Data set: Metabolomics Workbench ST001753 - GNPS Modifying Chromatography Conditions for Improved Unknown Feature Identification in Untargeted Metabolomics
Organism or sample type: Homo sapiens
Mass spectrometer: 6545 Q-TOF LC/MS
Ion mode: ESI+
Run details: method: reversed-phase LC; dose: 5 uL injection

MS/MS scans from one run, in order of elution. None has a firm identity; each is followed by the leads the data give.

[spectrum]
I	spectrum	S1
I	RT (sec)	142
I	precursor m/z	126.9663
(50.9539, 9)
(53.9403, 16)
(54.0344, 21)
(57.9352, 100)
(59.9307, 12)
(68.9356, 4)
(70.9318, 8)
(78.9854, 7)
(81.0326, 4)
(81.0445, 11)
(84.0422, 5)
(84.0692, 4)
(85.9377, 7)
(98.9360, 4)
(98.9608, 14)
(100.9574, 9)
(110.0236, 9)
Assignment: Reads as inorganic or metal-containing ion.

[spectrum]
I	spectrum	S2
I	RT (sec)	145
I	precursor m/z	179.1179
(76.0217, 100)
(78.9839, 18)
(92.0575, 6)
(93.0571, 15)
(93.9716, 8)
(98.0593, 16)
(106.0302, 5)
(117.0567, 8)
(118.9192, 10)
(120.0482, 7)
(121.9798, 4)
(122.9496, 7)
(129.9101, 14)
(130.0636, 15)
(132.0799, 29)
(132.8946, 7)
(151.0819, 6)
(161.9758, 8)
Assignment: Ion formula probably C10H15N2O+. This spectrum alone may not be enough to confirm it. Much of the strong signal is not assigned to this ion.

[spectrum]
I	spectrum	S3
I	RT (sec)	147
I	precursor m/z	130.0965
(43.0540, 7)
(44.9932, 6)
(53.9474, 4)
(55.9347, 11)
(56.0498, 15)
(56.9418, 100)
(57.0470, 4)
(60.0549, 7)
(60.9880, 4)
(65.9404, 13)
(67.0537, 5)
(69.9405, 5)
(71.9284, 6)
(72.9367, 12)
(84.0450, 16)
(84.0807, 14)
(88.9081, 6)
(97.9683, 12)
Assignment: Ion formula probably C5H12N3O+. This spectrum alone may not be enough to confirm it. Much of the strong signal is not assigned to this ion.

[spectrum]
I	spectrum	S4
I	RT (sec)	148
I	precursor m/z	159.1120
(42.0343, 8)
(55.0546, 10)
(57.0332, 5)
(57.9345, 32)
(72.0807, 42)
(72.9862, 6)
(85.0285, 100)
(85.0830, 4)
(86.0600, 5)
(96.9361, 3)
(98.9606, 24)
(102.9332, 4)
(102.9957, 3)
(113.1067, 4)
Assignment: Ion formula probably C7H15N2O2+. This spectrum alone may not be enough to confirm it.
Annotated peaks: 42.0343 C2H4N+ (loss of C5H11NO2) | 55.0546 C4H7+ (loss of C3H8N2O2) | 57.0332 C3H5O+ (loss of C4H10N2O) | 72.0807 C4H10N+ (loss of C3H5NO2) | 85.0285 C4H5O2+ (loss of C3H10N2) | 86.0600 C4H8NO+ (loss of C3H7NO) | 113.1067 C6H13N2+ (loss of CH2O2)
Possible structures for C7H14N2O2 [M+H]+ (probability): C=C(N)NC(C(=O)O)C(C)C (in silico) 10% | something else 90%

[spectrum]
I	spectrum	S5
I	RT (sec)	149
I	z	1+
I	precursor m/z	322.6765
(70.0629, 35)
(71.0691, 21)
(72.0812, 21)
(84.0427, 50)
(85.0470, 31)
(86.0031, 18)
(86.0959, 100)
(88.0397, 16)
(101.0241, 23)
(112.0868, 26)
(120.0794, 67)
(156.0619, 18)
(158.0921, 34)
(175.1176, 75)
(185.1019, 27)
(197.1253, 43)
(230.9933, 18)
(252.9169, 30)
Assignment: Small ions: 88.0397 C3H6NO2+, 86.0959 C5H12N+, 72.0812 C4H10N+. Commonly read as 86.0959 (leucine or isoleucine immonium), though other structures fit. No formula scored well. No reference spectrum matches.

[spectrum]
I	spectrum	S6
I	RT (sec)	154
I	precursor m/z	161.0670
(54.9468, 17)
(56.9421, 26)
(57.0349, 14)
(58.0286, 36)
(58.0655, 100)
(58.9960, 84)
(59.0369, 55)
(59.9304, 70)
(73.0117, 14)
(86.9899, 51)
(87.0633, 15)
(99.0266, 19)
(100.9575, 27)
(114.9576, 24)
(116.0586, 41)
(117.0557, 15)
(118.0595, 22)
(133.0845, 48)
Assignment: Small ions: 58.0655 C3H8N+, 58.0286 C2H4NO+. No formula scored well. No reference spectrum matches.

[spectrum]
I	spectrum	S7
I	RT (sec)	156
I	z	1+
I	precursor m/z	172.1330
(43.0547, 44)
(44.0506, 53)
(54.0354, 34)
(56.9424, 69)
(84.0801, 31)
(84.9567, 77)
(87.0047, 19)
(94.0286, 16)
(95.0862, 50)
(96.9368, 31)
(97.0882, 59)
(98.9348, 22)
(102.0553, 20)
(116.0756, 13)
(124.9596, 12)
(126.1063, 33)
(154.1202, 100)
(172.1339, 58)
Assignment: The ion is C9H18NO2+.

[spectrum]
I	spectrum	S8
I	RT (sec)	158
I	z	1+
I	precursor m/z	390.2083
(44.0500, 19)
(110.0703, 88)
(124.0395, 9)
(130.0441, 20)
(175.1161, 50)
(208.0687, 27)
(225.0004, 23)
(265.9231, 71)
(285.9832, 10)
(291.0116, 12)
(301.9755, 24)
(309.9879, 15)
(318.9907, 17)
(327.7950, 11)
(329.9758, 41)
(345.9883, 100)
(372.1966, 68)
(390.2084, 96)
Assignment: Losses from the precursor: H2O to 372.1966. Small ions: 44.0500 C2H6N+. No formula scored well. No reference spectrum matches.

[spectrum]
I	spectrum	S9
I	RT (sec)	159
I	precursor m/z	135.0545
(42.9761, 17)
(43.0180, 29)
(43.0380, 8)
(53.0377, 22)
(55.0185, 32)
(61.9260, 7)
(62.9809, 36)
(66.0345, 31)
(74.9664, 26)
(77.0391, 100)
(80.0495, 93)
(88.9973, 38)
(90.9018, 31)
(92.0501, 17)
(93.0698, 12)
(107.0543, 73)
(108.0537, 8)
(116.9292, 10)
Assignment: Small ions: 92.0501 C6H6N+, 80.0495 C5H6N+, 77.0391 C6H5+, 66.0345 C4H4N+, 55.0185 C3H3O+, 43.0180 C2H3O+. No formula scored well. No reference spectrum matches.

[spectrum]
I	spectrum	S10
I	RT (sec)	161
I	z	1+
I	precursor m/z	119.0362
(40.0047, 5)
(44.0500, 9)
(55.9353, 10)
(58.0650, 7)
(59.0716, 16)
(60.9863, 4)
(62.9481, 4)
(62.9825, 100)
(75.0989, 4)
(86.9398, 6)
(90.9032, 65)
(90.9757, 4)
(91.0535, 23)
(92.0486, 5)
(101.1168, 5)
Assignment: Small ions: 58.0650 C3H8N+, 44.0500 C2H6N+. No formula scored well. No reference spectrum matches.

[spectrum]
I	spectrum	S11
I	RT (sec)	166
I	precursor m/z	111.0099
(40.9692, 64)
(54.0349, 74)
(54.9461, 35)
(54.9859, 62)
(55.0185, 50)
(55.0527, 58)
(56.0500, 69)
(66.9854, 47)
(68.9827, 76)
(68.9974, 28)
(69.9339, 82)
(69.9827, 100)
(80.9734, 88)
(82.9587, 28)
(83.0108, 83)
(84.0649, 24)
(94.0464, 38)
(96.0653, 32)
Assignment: Losses from the precursor: C4H8 to 54.9461. Small ions: 55.0185 C3H3O+. No formula scored well. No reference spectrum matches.

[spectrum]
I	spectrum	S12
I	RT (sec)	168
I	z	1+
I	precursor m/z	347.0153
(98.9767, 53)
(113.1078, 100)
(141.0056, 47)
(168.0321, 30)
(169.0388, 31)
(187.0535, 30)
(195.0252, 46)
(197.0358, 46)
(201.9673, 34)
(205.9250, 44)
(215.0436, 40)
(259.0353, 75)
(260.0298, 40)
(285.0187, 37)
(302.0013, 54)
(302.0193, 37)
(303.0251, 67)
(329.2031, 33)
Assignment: Losses from the precursor: CO2 to 303.0251. Small ions: 113.1078 C6H13N2+. No formula scored well. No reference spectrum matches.

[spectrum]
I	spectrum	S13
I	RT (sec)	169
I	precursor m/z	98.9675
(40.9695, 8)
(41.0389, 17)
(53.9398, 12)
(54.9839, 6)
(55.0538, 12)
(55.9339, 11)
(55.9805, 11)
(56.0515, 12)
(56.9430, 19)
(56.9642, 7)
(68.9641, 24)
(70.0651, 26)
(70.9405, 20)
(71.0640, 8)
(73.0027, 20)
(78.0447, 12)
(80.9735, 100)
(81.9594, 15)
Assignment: No formula scored well. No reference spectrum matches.

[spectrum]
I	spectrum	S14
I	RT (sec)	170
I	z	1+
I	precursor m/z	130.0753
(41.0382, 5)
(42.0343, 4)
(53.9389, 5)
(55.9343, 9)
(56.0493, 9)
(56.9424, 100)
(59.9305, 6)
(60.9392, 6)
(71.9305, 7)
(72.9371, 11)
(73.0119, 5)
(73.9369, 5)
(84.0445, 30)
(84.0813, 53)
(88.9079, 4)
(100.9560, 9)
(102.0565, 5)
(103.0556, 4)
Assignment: Small ions: 84.0813 C5H10N+, 84.0445 C4H6NO+, 56.0493 C3H6N+. Commonly read as 84.0813 (lysine or pipecolate immonium), 84.0445 (glutamate or glutamine fragment), though other structures fit. No formula scored well. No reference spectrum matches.

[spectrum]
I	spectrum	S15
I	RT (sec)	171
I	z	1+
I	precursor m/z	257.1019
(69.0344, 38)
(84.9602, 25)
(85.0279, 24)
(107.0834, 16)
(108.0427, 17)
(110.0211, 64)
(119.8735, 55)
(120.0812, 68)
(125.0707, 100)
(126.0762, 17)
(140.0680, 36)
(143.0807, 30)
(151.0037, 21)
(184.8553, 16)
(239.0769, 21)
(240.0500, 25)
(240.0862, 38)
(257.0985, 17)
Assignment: Small ions: 120.0812 C8H10N+, 85.0279 C4H5O2+, 69.0344 C4H5O+. Commonly read as 120.0812 (phenylalanine immonium), though other structures fit. No formula scored well. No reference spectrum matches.

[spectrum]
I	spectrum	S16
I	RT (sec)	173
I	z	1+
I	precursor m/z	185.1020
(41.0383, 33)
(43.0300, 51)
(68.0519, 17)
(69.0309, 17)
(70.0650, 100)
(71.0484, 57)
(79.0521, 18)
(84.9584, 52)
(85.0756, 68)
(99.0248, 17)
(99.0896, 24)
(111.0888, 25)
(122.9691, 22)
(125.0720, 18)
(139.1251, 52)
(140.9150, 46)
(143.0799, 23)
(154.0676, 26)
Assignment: Small ions: 85.0756 C4H9N2+, 70.0650 C4H8N+. Commonly read as 70.0650 (proline immonium), though other structures fit. No formula scored well. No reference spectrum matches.

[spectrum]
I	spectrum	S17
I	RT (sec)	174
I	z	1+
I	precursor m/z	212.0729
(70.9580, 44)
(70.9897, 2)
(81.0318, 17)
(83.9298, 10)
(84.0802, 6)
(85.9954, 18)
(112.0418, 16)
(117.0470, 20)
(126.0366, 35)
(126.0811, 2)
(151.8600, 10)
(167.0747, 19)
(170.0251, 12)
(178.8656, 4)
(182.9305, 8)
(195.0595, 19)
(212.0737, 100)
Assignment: Losses from the precursor: C3H6 to 170.0251. Small ions: 84.0802 C5H10N+. No formula scored well. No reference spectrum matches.

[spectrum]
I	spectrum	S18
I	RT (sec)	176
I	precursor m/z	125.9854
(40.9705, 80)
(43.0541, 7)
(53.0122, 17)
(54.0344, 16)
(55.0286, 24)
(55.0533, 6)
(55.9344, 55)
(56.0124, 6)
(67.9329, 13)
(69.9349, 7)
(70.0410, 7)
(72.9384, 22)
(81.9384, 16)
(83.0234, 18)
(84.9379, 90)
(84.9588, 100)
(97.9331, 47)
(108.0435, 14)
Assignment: Reads as inorganic or metal-containing ion.

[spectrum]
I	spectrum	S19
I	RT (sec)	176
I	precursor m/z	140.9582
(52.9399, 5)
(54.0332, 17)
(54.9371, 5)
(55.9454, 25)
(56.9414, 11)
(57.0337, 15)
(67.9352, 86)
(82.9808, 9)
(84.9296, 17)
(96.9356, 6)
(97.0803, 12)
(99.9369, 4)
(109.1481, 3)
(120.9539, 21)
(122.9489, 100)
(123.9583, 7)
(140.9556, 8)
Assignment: Reads as inorganic or metal-containing ion.

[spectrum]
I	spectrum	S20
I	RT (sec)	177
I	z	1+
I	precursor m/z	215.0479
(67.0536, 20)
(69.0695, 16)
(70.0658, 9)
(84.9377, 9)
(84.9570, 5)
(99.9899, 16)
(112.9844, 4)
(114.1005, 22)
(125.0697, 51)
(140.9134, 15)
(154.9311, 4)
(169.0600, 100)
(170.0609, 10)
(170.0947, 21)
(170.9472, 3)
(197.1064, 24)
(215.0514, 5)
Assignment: Ion formula probably C8H11N2O3S+. This spectrum alone may not be enough to confirm it.
Annotated peaks: 67.0536 C5H7+ (loss of C3H4N2O3S) | 69.0695 C5H9+ (loss of C3H2N2O3S) | 70.0658 C4H8N+ (loss of C4H3NO3S) | 99.9899 C2N2O3+• | 125.0697 C6H9N2O+ (loss of C2H2O2S) | 169.0600 C7H9N2O3+ (loss of CH2S)

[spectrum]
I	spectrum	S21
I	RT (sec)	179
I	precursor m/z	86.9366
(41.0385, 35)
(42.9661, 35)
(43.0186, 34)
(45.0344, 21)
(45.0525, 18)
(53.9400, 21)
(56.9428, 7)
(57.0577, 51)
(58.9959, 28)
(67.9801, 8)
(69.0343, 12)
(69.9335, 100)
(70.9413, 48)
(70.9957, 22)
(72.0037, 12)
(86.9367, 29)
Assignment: No formula scored well. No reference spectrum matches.

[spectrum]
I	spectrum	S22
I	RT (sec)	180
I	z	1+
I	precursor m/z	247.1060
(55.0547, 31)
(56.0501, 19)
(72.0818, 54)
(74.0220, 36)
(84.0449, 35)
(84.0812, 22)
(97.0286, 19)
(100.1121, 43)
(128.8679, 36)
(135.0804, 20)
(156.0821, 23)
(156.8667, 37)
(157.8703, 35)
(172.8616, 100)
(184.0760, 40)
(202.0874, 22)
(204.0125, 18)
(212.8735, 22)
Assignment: Small ions: 100.1121 C6H14N+, 84.0812 C5H10N+, 84.0449 C4H6NO+, 72.0818 C4H10N+, 56.0501 C3H6N+, 55.0547 C4H7+. Commonly read as 84.0812 (lysine or pipecolate immonium), 84.0449 (glutamate or glutamine fragment), though other structures fit. No formula scored well. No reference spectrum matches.

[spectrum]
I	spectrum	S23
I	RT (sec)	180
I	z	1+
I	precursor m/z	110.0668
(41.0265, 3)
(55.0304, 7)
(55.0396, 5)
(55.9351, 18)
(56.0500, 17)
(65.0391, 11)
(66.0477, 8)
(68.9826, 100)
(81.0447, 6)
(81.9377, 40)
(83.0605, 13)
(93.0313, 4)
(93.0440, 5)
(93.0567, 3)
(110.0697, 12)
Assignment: No formula scored well. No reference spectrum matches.

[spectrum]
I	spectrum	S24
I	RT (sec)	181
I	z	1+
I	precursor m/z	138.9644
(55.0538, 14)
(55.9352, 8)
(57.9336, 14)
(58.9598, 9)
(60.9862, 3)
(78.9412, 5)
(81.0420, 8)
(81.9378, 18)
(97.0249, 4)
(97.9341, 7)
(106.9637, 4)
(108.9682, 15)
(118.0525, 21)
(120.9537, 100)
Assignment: Losses from the precursor: H2O to 120.9537. No formula scored well. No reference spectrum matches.

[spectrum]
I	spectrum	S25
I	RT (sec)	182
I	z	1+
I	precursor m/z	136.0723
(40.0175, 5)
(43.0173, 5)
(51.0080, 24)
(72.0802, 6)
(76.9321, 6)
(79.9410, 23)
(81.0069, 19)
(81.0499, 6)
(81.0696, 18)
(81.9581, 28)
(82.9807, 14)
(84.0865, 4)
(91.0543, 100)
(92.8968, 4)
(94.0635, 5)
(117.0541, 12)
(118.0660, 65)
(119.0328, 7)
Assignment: Small ions: 81.0696 C6H9+, 72.0802 C4H10N+, 43.0173 C2H3O+. No formula scored well. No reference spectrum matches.
